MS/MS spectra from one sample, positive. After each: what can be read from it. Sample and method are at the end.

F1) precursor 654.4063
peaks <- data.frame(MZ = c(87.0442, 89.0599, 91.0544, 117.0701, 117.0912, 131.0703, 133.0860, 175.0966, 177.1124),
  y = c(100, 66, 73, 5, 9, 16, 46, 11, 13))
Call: Tentatively OCCOCCOCCOCCOCCOCCOCCOCCOCCOCCOCCOCCOCc1ccccc1 (C31H56O13, [M+NH4]+). Confidence 0.54. Retention 7.2 min.
Chance of each structure for C31H56O13 [M+NH4]+: OCCOCCOCCOCCOCCOCCOCCOCCOCCOCCOCCOCCOCc1ccccc1 (54%); other (46%)
Peaks: 87.0442 C4H7O2+; 89.0599 C4H9O2+; 91.0544 C7H7+; 117.0701 C9H9+; 117.0912 C6H13O2+; 131.0703 C6H11O3+; 133.0860 C6H13O3+; 175.0966 C8H15O4+; 177.1124 C8H17O4+

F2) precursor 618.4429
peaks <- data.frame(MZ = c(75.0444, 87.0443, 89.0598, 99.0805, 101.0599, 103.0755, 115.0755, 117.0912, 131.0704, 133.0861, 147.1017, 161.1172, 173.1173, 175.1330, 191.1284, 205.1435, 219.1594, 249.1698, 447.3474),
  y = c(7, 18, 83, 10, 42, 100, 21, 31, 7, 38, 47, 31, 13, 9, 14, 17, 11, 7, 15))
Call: Ion C29H64NO12+, likely [M+NH4]+ of C29H60O12; structure open. Likely class: Organooxygen compounds. Confidence 0.81. Retention 7.2 min.
Peaks: 75.0444 C3H7O2+; 87.0443 C4H7O2+; 89.0598 C4H9O2+; 99.0805 C6H11O+; 101.0599 C5H9O2+; 103.0755 C5H11O2+; 115.0755 C6H11O2+; 117.0912 C6H13O2+; 131.0704 C6H11O3+; 133.0861 C6H13O3+; 147.1017 C7H15O3+; 161.1172 C8H17O3+; 173.1173 C9H17O3+; 175.1330 C9H19O3+; 191.1284 C9H19O4+; 205.1435 C10H21O4+; 219.1594 C11H23O4+; 249.1698 C12H25O5+

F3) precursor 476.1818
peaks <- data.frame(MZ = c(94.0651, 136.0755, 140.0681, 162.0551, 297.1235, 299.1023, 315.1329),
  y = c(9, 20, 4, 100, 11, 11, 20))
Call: Tentative composition C26H26N3O6+. Confidence 0.53. Retention 7.3 min.
Peaks: 94.0651 C6H8N+; 136.0755 C8H10NO+; 162.0551 C9H8NO2+; 297.1235 C17H17N2O3+; 299.1023 C16H15N2O4+

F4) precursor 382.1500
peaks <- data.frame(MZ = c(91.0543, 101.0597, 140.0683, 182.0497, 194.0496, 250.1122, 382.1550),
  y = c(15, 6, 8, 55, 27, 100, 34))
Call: Low-mass fragments fit 101.0597 C5H9O2+, 91.0543 C7H7+. No confident formula. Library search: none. Retention 7.3 min.

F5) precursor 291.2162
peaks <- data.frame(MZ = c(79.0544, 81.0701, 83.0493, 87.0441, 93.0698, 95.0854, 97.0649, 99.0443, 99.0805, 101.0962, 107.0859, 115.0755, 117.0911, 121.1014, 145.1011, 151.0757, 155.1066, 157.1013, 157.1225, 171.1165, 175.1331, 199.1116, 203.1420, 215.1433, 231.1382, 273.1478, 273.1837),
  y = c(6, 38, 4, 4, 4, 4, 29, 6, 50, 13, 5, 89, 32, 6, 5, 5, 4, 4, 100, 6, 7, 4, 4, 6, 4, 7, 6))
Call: Ion C15H31O5+, likely [M+H]+ of C15H30O5; structure open. Confidence 0.83. Retention 7.3 min.
Peaks: 79.0544 C6H7+; 81.0701 C6H9+; 83.0493 C5H7O+; 87.0441 C4H7O2+; 93.0698 C7H9+; 95.0854 C7H11+; 97.0649 C6H9O+; 99.0443 C5H7O2+; 99.0805 C6H11O+; 101.0962 C6H13O+; 107.0859 C8H11+; 115.0755 C6H11O2+; 117.0911 C6H13O2+; 121.1014 C9H13+; 145.1011 C11H13+; 151.0757 C9H11O2+; 155.1066 C9H15O2+; 157.1013 C12H13+; 157.1225 C9H17O2+; 175.1331 C9H19O3+

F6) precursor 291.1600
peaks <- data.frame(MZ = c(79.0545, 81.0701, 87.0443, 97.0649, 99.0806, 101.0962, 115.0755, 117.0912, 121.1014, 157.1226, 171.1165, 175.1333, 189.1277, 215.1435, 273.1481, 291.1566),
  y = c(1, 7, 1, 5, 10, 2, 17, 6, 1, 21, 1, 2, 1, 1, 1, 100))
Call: Tentative formulas, best first: C17H23O4+ (95% of fragment height). Top candidate: [M+H]+ of C17H22O4. Under C17H23O4+: fragments: 273.1481 C17H21O3+, 215.1435 C15H19O+, 189.1277 C13H17O+, 175.1333 C9H19O3+, 171.1165 C13H15+, 157.1226 C9H17O2+, 121.1014 C9H13+, 117.0912 C6H13O2+, 115.0755 C6H11O2+, 101.0962 C6H13O+, 99.0806 C6H11O+, 97.0649 C6H9O+, 87.0443 C4H7O2+, 81.0701 C6H9+, 79.0545 C6H7+. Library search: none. Retention 7.3 min.

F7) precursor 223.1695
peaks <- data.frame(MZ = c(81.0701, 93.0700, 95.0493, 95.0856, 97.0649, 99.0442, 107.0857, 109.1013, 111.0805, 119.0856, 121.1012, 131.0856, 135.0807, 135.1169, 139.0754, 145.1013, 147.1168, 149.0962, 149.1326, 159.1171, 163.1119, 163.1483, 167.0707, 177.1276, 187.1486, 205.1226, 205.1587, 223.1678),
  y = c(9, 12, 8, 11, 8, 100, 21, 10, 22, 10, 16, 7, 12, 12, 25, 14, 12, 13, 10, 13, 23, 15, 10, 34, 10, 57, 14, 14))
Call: Ion C14H23O2+, likely [M+H]+ of C14H22O2; structure open. Confidence 0.79. Retention 7.4 min.
Peaks: 81.0701 C6H9+; 93.0700 C7H9+; 95.0493 C6H7O+; 95.0856 C7H11+; 97.0649 C6H9O+; 99.0442 C5H7O2+; 107.0857 C8H11+; 109.1013 C8H13+; 111.0805 C7H11O+; 119.0856 C9H11+; 121.1012 C9H13+; 135.0807 C9H11O+ (C5H12O lost); 135.1169 C10H15+ (C4H8O2 lost); 139.0754 C8H11O2+ (C6H12 lost); 145.1013 C11H13+ (C3H10O2 lost); 147.1168 C11H15+ (C3H8O2 lost); 149.0962 C10H13O+ (C4H10O lost); 149.1326 C11H17+ (C3H6O2 lost); 159.1171 C12H15+ (C2H8O2 lost); 163.1119 C11H15O+ (C3H8O lost); 163.1483 C12H19+ (C2H4O2 lost); 177.1276 C12H17O+ (C2H6O lost); 187.1486 C14H19+ (2 H2O lost); 205.1587 C14H21O+ (H2O lost); 223.1678 C14H23O2+ precursor

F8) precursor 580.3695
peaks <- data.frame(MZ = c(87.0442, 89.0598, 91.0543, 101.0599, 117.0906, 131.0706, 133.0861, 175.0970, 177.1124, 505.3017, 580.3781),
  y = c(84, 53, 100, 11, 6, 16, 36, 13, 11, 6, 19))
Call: [M+NH4]+ of C28H50O11; a weak lead is OCCOCCOCCCOCCOCCOCCOCCOCCOCCOCCOCc1ccccc1 or something close to it. Likely class: Benzene and substituted derivatives. Confidence 0.50. Retention 7.4 min.
Peaks: 87.0442 C4H7O2+; 89.0598 C4H9O2+; 91.0543 C7H7+; 101.0599 C5H9O2+; 117.0906 C6H13O2+; 131.0706 C6H11O3+; 133.0861 C6H13O3+; 175.0970 C8H15O4+; 177.1124 C8H17O4+; 505.3017 C25H45O10+ (C3H9NO lost)

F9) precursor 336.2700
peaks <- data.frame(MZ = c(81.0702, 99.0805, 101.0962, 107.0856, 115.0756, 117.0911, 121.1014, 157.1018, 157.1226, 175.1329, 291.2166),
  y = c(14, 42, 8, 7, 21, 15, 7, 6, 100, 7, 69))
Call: Low-mass fragments fit 157.1018 C12H13+, 121.1014 C9H13+, 117.0911 C6H13O2+, 115.0756 C6H11O2+, 107.0856 C8H11+, 101.0962 C6H13O+, 99.0805 C6H11O+, 81.0702 C6H9+. No confident formula. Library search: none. Retention 7.4 min.

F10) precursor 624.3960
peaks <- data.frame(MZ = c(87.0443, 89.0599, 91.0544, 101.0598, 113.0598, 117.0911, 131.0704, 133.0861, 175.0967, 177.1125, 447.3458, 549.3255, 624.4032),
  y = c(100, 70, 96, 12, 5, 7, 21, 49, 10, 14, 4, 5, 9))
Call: Ion C30H58NO12+, likely [M+NH4]+ of C30H54O12; structure open. Likely class: Benzene and substituted derivatives. Confidence 0.89. Retention 7.4 min.
Peaks: 87.0443 C4H7O2+; 89.0599 C4H9O2+; 91.0544 C7H7+; 101.0598 C5H9O2+; 113.0598 C6H9O2+; 117.0911 C6H13O2+; 131.0704 C6H11O3+; 133.0861 C6H13O3+; 175.0967 C8H15O4+; 177.1125 C8H17O4+; 447.3458 C28H47O4+; 549.3255 C27H49O11+ (C3H9NO lost); 624.4032 C30H58NO12+ precursor

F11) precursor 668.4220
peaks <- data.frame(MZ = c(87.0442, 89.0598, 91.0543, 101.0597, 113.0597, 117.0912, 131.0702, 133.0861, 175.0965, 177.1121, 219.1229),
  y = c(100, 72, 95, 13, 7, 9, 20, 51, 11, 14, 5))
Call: Tentative composition C32H62NO13+. Confidence 0.68. Retention 7.5 min.
Peaks: 87.0442 C4H7O2+; 89.0598 C4H9O2+; 91.0543 C7H7+; 101.0597 C5H9O2+; 113.0597 C6H9O2+; 117.0912 C6H13O2+; 131.0702 C6H11O3+; 133.0861 C6H13O3+; 175.0965 C8H15O4+; 177.1121 C8H17O4+; 219.1229 C10H19O5+

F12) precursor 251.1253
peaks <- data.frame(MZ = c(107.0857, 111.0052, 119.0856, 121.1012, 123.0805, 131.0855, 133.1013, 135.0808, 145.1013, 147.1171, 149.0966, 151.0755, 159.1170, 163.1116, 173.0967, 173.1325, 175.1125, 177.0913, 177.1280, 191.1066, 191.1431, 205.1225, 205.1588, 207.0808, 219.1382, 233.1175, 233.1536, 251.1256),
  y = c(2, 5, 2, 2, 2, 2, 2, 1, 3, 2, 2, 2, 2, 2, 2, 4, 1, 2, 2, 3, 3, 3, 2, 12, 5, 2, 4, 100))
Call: Ion C12H20NaO4+, likely [M+Na]+ of C12H20O4; structure open. This scan alone may not settle the call. Confidence 0.81. Retention 7.5 min.
Peaks: 107.0857 C8H11+; 111.0052 C3H4NaO3+; 119.0856 C9H11+; 121.1012 C9H13+; 123.0805 C8H11O+; 131.0855 C10H11+; 133.1013 C10H13+; 135.0808 C9H11O+; 145.1013 C11H13+; 147.1171 C11H15+; 149.0966 C10H13O+; 151.0755 C9H11O2+; 159.1170 C12H15+ (H5NaO4 lost); 163.1116 C11H15O+ (CH5NaO3 lost); 173.0967 C12H13O+ (H7NaO3 lost); 175.1125 C12H15O+ (H5NaO3 lost); 177.0913 C11H13O2+ (CH7NaO2 lost); 177.1280 C12H17O+ (H3NaO3 lost); 191.1066 C12H15O2+ (H5NaO2 lost); 251.1256 C12H20NaO4+ precursor

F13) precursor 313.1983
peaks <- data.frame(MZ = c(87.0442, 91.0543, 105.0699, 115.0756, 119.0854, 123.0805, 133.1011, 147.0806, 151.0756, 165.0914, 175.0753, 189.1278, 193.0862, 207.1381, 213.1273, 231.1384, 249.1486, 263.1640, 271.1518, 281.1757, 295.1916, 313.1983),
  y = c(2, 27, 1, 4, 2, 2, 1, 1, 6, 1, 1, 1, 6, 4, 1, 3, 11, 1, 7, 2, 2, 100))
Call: Ion C15H30NaO5+, likely [M+Na]+ of C15H30O5; structure open. Another ion of the same compound would help confirm this. Confidence 0.83. Retention 7.5 min.
Peaks: 87.0442 C4H7O2+; 91.0543 C7H7+; 105.0699 C8H9+; 115.0756 C6H11O2+; 119.0854 C9H11+; 123.0805 C8H11O+; 133.1011 C10H13+; 147.0806 C10H11O+; 151.0756 C9H11O2+; 165.0914 C10H13O2+; 189.1278 C13H17O+; 207.1381 C13H19O2+; 271.1518 C12H24NaO5+ (C3H6 lost); 313.1983 C15H30NaO5+ precursor

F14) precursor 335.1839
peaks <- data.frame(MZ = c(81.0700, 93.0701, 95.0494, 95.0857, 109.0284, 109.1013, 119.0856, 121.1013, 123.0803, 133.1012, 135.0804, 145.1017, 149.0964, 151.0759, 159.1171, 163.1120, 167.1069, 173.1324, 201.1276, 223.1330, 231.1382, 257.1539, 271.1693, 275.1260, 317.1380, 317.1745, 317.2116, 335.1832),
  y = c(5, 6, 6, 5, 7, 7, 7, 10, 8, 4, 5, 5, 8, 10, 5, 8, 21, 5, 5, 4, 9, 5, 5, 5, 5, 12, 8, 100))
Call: Tentative composition C17H28NaO5+. Confidence 0.86. Retention 7.6 min.
Peaks: 81.0700 C6H9+; 93.0701 C7H9+; 95.0494 C6H7O+; 95.0857 C7H11+; 109.0284 C6H5O2+; 109.1013 C8H13+; 119.0856 C9H11+; 121.1013 C9H13+; 123.0803 C8H11O+; 133.1012 C10H13+; 135.0804 C9H11O+; 145.1017 C11H13+; 149.0964 C10H13O+; 151.0759 C9H11O2+; 159.1171 C12H15+; 163.1120 C11H15O+; 167.1069 C10H15O2+; 173.1324 C13H17+; 201.1276 C14H17O+; 223.1330 C13H19O3+; 231.1382 C15H19O2+; 257.1539 C17H21O2+ (H7NaO3 lost); 275.1260 C14H20NaO4+ (C3H8O lost); 335.1832 C17H28NaO5+ precursor

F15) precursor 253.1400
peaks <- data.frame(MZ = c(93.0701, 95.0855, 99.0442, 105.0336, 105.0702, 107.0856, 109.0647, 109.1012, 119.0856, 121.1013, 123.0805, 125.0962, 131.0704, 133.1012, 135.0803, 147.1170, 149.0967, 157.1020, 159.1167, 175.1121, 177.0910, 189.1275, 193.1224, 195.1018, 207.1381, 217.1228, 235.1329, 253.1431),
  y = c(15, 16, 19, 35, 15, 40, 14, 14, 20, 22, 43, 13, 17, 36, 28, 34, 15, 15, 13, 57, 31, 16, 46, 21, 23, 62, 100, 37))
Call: Low-mass fragments fit 131.0704 C6H11O3+, 125.0962 C8H13O+, 109.1012 C8H13+, 99.0442 C5H7O2+, 95.0855 C7H11+. No confident formula. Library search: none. Retention 7.6 min.

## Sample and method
Source: Pseudo-nitzschia delicatissima
Instrument: Q-Exactive
Study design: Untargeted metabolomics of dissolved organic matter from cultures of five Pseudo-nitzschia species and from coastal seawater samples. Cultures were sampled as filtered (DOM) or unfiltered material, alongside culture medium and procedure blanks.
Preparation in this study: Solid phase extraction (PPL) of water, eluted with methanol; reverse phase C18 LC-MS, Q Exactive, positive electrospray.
This injection: material: culture dissolved organic matter; extract: filtered (DOM)
Project: Pseudonitzschia Metabolomes
Keywords: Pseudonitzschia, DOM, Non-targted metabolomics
